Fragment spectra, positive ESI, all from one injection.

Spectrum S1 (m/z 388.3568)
76.8884,17
89.0597,23
91.0540,19
95.0852,18
105.0698,804 C8H9+
122.0963,718 C8H12N+
184.8890,115
252.8759,65
343.3039,70
357.3182,17
380.8938,16
388.3567,999 C26H46NO+ (precursor)
Call: [M+H]+ of C26H45NO; a weak lead is N-(2-phenylethyl)octadecanamide, CCCCCCCCCCCCCCCCCC(=O)NCCc1ccccc1 or something close to it. The candidate was generated in silico. Estimated probability 0.67. tR 7.4 min.
Possible structures for C26H45NO [M+H]+ (probability): 0.67 N-(2-phenylethyl)octadecanamide, CCCCCCCCCCCCCCCCCC(=O)NCCc1ccccc1 (in silico) | 0.33 not listed

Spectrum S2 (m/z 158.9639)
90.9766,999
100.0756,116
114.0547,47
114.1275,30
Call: Likely inorganic or metal-containing ion. This scan alone may not settle the call. Estimated probability 0.78. tR 7.5 min.

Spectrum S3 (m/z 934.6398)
83.0491,230 C5H7O+
107.0490,245 C7H7O+ hydroxybenzyl
149.0596,198 C9H9O2+
159.0803,51 C11H11O+
163.1115,531 C11H15O+
201.0907,22
205.1221,70 C13H17O2+
219.1026,20
219.1742,513 C15H23O+ (piece *Cc1cc(C(C)(C)C)c(O)c(C(C)(C)C)c1)
249.1117,23
259.1689,42 C17H23O2+
260.1722,29
267.1221,64 C14H19O5+
309.1323,40 C16H21O6+
323.1847,25
365.1956,44 C20H29O6+
415.1746,999 C23H27O7+
471.2372,761 C27H35O7+
527.2996,761 C31H43O7+
563.2268,246
581.2376,263 C32H37O10+
583.3622,95 C35H51O7+
619.2895,202
637.3002,183 C36H45O10+
639.4247,65 C39H59O7+
675.3521,196
693.3629,74 C40H53O10+
731.4147,180
787.4771,23
Call: Likely CC(C)(C)c1cc(CCC(=O)OCC(CO)(COC(=O)CCc2cc(C(C)(C)C)c(O)c(C(C)(C)C)c2)COC(=O)CCc2cc(C(C)(C)C)c(O)c(C(C)(C)C)c2)cc(C(C)(C)C)c1O (C56H84O10, [M+NH4]+). Estimated probability 0.75. tR 7.5 min.
Possible structures for C56H84O10 [M+NH4]+ (probability): 0.75 CC(C)(C)c1cc(CCC(=O)OCC(CO)(COC(=O)CCc2cc(C(C)(C)C)c(O)c(C(C)(C)C)c2)COC(=O)CCc2cc(C(C)(C)C)c(O)c(C(C)(C)C)c2)cc(C(C)(C)C)c1O | 0.25 not listed

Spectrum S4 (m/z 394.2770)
81.0699,24
83.0855,24
95.0855,29
126.0369,31
138.0371,22
152.0527,110 C8H10NS+
164.0529,22
166.0685,64 C9H12NS+
250.1621,25
334.2557,81 C21H36NS+ (C2H4O2 lost)
344.2405,307 C22H34NS+ (CH6O2 lost)
362.2509,999 C22H36NOS+ (CH4O lost)
394.2771,263 C23H40NO2S+ (precursor)
Call: Best ion formula, uncertain: C23H40NO2S+. This scan alone may not settle the call. Estimated probability 0.69. tR 7.6 min.

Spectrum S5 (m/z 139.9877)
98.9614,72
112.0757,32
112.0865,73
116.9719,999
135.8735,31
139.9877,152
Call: Likely inorganic or metal-containing ion. This scan alone may not settle the call. Estimated probability 0.78. tR 7.7 min.

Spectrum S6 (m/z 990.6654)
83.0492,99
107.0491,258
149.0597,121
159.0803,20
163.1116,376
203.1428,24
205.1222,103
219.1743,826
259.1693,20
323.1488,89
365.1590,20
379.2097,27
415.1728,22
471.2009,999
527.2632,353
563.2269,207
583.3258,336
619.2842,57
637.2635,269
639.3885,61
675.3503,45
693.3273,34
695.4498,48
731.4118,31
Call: Small ions: 107.0491 C7H7O+, 83.0492 C5H7O+. Formula: undetermined. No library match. tR 7.7 min.

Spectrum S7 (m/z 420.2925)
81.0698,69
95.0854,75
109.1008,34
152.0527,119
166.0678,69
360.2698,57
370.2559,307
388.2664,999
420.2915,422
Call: Neutral losses: CH4O to 388.2664. Small ions: 95.0854 C7H11+, 81.0698 C6H9+. Formula candidates: C25H42NO2S+, score 0.36. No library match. tR 7.7 min.

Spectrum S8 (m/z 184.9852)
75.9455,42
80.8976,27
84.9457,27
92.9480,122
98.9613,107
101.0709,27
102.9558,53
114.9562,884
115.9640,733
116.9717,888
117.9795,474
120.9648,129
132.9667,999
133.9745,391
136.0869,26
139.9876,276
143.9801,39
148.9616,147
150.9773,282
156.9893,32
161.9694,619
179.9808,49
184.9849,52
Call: Likely inorganic or metal-containing ion. Estimated probability 0.80. tR 7.8 min.

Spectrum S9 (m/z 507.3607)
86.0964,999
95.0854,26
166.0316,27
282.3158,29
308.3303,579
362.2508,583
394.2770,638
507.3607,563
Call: Small ions: 86.0964 C5H12N+. Formula candidates: C29H51N2O3S+, score 0.48. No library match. tR 7.9 min.

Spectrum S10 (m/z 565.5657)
281.2946,323 C18H37N2+
282.2786,999 C18H36NO+
299.3048,239 C18H39N2O+
309.3256,333 C20H41N2+
310.3096,977 C20H40NO+
327.3365,225 C20H43N2O+
565.5668,160 C36H73N2O2+ (precursor)
Call: [M+H]+ of C36H72N2O2; probably N-[2-(hexadecanoylamino)ethyl]octadecanamide, CCCCCCCCCCCCCCCCCC(=O)NCCNC(=O)CCCCCCCCCCCCCCC or a near isomer. Class: Fatty Acyls. Estimated probability 0.73. tR 8.0 min.
Possible structures for C36H72N2O2 [M+H]+ (probability): 0.73 N-[2-(hexadecanoylamino)ethyl]octadecanamide, CCCCCCCCCCCCCCCCCC(=O)NCCNC(=O)CCCCCCCCCCCCCCC | 0.27 not listed

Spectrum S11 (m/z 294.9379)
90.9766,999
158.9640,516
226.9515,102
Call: Likely inorganic or metal-containing ion. Estimated probability 0.80. tR 8.3 min.

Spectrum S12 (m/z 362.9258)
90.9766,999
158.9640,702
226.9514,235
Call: Likely inorganic or metal-containing ion. Estimated probability 0.80. tR 8.4 min.

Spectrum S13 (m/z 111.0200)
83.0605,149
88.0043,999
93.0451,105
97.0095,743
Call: Best ion formula, uncertain: C2H8O3P+. This scan alone may not settle the call. tR 8.6 min.

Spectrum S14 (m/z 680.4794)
327.0775,131 C18H16O4P+
383.1403,305 C22H24O4P+
439.2029,552 C26H32O4P+
495.2654,999 C30H40O4P+
551.3278,500 C34H48O4P+
607.3905,518 C38H56O4P+ (C4H11N lost)
663.4532,325 C42H64O4P+ (NH3 lost)
Call: Likely Tris(2,4-di-tert-butylphenyl)phosphate, CC(C)(C)c1ccc(OP(=O)(Oc2ccc(C(C)(C)C)cc2C(C)(C)C)Oc2ccc(C(C)(C)C)cc2C(C)(C)C)c(C(C)(C)C)c1 (C42H63O4P, [M+NH4]+). Class: Organic phosphoric acids and derivatives. Estimated probability 0.84. tR 8.6 min.
Possible structures for C42H63O4P [M+NH4]+ (probability): 0.84 Tris(2,4-di-tert-butylphenyl)phosphate, CC(C)(C)c1ccc(OP(=O)(Oc2ccc(C(C)(C)C)cc2C(C)(C)C)Oc2ccc(C(C)(C)C)cc2C(C)(C)C)c(C(C)(C)C)c1 | 0.16 not listed

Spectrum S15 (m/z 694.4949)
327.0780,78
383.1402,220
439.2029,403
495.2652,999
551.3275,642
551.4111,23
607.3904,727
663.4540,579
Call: Neutral losses: CH5N to 663.4540. Formula candidates: C43H69NO4P+, score 0.17. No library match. tR 8.7 min.

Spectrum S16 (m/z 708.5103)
327.0774,111 C19H16ClO3+
383.1404,296 C23H24ClO3+
439.2030,537 C27H32ClO3+
495.2654,999 C31H40ClO3+
551.3275,494 C35H48ClO3+
607.3906,456 C39H56ClO3+
663.4534,358 C43H64ClO3+ (C2H7N lost)
Call: Best ion formula, uncertain: C45H71ClNO3+. This scan alone may not settle the call. Estimated probability 0.76. tR 8.7 min.

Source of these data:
Organism: Homo sapiens
Instrument: Q Exactive
Sample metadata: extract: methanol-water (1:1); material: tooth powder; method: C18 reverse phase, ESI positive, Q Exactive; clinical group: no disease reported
Project: phase2 1000 teeth
Keywords: Teeth, Stains
